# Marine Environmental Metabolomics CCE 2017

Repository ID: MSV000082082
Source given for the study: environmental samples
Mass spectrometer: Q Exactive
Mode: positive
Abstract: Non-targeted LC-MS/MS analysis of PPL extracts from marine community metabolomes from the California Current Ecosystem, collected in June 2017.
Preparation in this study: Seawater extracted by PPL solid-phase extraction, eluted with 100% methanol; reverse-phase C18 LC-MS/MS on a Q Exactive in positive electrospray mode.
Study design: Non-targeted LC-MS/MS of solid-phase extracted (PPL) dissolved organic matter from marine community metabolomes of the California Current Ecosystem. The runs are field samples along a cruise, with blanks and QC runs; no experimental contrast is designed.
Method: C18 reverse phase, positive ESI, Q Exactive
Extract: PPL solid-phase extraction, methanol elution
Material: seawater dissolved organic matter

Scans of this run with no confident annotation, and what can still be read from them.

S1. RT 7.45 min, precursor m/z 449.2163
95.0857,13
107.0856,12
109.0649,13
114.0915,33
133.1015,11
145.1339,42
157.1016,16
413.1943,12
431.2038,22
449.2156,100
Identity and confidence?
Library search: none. Formula: undetermined. Low-mass fragments fit 145.1339 C7H17N2O+, 114.0915 C6H12NO+, 109.0649 C7H9O+, 107.0856 C8H11+, 95.0857 C7H11+.

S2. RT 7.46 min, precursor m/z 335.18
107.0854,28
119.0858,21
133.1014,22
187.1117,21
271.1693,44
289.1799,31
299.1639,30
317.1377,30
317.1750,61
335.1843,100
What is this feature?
Probably not a sample metabolite as such: calcium adduct ion, CaC14H33NO3S+.

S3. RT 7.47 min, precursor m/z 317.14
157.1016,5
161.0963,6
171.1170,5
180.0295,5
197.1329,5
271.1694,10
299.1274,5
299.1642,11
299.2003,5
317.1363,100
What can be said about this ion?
Probably not a sample metabolite as such: calcium adduct ion, CaC15H26O3Na+.

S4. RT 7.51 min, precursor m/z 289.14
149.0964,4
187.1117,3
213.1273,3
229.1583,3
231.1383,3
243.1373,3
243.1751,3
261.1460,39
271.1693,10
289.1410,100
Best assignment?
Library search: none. Formula: undetermined. Low-mass fragments fit 149.0964 C10H13O+.

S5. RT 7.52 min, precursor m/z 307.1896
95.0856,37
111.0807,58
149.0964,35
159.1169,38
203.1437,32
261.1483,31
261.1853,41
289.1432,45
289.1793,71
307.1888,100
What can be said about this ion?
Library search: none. Formula: undetermined. Low-mass fragments fit 149.0964 C10H13O+, 111.0807 C7H11O+, 95.0856 C7H11+.

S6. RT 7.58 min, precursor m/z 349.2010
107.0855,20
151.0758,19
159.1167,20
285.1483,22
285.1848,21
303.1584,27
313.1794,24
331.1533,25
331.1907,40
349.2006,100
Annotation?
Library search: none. Formula: undetermined. Low-mass fragments fit 151.0758 C9H11O2+, 107.0855 C8H11+.

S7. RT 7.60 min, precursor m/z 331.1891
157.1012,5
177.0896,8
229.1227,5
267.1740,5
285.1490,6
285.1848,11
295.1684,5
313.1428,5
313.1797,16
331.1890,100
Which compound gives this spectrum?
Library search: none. Formula: undetermined.

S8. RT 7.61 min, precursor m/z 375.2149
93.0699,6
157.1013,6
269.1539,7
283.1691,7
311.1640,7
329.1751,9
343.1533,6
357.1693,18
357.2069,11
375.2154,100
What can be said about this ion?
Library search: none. Formula: undetermined. Low-mass fragments fit 93.0699 C7H9+.

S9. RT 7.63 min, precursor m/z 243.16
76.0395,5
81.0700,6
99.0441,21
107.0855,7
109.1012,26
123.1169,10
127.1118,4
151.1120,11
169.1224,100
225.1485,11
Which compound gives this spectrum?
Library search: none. Formula: undetermined. Low-mass fragments fit 169.1224 C10H17O2+, 151.1120 C10H15O+, 123.1169 C9H15+, 109.1012 C8H13+, 107.0855 C8H11+, 99.0441 C5H7O2+, 81.0700 C6H9+.

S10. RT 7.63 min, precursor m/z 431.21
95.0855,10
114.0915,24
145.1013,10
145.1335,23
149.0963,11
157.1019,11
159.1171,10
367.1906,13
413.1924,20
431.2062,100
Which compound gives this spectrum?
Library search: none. Formula: undetermined. Low-mass fragments fit 149.0963 C10H13O+, 145.1335 C7H17N2O+, 114.0915 C6H12NO+, 95.0855 C7H11+.

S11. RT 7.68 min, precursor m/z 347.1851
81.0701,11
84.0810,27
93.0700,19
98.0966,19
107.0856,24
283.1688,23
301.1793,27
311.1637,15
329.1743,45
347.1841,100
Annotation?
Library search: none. Formula: undetermined. Low-mass fragments fit 107.0856 C8H11+, 98.0966 C6H12N+, 93.0700 C7H9+, 84.0810 C5H10N+, 81.0701 C6H9+. Commonly read as 84.0810 (lysine or pipecolate immonium), though other structures fit.

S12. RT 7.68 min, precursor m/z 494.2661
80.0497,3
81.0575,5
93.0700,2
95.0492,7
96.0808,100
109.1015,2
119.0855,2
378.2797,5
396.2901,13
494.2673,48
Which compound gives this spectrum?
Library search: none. Formula: undetermined. Low-mass fragments fit 96.0808 C6H10N+, 95.0492 C6H7O+.

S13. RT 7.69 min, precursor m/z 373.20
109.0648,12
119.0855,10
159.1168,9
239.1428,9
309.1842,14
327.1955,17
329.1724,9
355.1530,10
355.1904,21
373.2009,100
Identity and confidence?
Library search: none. Formula: undetermined. Low-mass fragments fit 119.0855 C9H11+, 109.0648 C7H9O+.

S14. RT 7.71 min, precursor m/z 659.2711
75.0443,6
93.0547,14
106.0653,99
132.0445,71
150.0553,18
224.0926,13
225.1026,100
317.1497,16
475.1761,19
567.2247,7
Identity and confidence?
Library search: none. Formula: undetermined. Low-mass fragments fit 106.0653 C7H8N+, 93.0547 C3H9O3+, 75.0443 C3H7O2+.

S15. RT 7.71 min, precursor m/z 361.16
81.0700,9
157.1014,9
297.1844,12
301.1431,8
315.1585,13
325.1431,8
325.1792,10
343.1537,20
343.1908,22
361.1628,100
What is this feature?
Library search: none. Formula: undetermined. Low-mass fragments fit 81.0700 C6H9+.

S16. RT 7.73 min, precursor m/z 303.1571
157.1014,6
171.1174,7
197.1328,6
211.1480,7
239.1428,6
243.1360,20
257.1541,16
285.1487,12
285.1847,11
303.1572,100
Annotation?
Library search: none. Formula: undetermined.

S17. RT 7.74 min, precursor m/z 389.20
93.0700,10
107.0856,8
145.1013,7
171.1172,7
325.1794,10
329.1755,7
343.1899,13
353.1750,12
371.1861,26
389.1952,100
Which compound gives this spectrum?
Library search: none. Formula: undetermined. Low-mass fragments fit 171.1172 C13H15+, 107.0856 C8H11+, 93.0700 C7H9+.

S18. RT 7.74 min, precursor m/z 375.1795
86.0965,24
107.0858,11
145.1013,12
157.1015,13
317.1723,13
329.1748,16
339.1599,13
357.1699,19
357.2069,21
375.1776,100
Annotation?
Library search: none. Formula: undetermined. Low-mass fragments fit 107.0858 C8H11+, 86.0965 C5H12N+. Commonly read as 86.0965 (leucine or isoleucine immonium), though other structures fit.

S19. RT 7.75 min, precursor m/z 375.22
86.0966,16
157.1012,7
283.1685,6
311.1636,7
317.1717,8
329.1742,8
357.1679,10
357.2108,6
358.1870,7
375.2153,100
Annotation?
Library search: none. Formula: undetermined. Low-mass fragments fit 86.0966 C5H12N+. Commonly read as 86.0966 (leucine or isoleucine immonium), though other structures fit.

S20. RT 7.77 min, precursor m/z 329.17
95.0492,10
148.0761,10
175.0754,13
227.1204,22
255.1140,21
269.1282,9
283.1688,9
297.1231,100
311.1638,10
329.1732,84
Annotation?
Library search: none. Formula: undetermined. Low-mass fragments fit 95.0492 C6H7O+.

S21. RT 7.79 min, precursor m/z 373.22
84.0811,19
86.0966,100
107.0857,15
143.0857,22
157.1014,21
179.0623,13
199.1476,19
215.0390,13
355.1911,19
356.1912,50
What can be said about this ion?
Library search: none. Formula: undetermined. Low-mass fragments fit 143.0857 C11H11+, 107.0857 C8H11+, 86.0966 C5H12N+, 84.0811 C5H10N+. Commonly read as 86.0966 (leucine or isoleucine immonium), 84.0811 (lysine or pipecolate immonium), though other structures fit.

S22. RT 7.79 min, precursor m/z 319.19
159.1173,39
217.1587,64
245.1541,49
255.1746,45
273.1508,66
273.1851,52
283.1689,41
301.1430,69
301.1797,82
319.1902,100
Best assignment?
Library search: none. Formula: undetermined.

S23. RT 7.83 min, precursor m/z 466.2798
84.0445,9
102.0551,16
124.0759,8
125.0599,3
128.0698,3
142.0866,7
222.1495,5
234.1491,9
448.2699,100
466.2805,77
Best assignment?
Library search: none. Formula: undetermined. Low-mass fragments fit 142.0866 C7H12NO2+, 124.0759 C7H10NO+, 102.0551 C4H8NO2+, 84.0445 C4H6NO+.

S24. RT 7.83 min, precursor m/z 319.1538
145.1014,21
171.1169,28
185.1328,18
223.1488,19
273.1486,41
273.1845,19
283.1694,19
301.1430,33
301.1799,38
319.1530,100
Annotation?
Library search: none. Formula: undetermined. Low-mass fragments fit 171.1169 C13H15+.

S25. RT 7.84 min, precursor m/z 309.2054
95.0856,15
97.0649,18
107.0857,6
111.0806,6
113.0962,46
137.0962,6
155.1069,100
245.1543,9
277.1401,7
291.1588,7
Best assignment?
Possibly a dimer of the ion at 155.1069. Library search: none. Formula: undetermined. Low-mass fragments fit 155.1069 C9H15O2+, 137.0962 C9H13O+, 113.0962 C7H13O+, 111.0806 C7H11O+, 107.0857 C8H11+, 97.0649 C6H9O+, 95.0856 C7H11+.

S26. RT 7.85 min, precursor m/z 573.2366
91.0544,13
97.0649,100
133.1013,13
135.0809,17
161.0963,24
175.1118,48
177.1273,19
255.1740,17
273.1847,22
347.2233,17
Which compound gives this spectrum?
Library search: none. Formula: undetermined. Low-mass fragments fit 135.0809 C9H11O+, 97.0649 C6H9O+, 91.0544 C7H7+.

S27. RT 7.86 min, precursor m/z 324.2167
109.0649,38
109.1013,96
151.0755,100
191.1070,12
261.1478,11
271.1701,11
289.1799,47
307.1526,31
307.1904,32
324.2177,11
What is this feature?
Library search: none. Formula: undetermined. Low-mass fragments fit 151.0755 C9H11O2+, 109.1013 C8H13+, 109.0649 C7H9O+.

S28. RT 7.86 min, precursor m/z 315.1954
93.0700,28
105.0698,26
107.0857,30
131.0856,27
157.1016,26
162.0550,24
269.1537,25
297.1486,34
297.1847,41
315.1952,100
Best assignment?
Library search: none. Formula: undetermined. Low-mass fragments fit 131.0856 C10H11+, 107.0857 C8H11+, 105.0698 C8H9+, 93.0700 C7H9+.

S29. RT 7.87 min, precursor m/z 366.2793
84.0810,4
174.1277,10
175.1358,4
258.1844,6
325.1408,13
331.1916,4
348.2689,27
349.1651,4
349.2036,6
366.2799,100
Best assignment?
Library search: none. Formula: undetermined. Low-mass fragments fit 174.1277 C12H16N+, 84.0810 C5H10N+.

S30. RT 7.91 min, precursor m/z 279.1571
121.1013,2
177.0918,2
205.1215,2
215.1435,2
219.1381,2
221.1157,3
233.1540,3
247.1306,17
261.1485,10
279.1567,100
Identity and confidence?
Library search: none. Formula: undetermined. Low-mass fragments fit 121.1013 C9H13+.
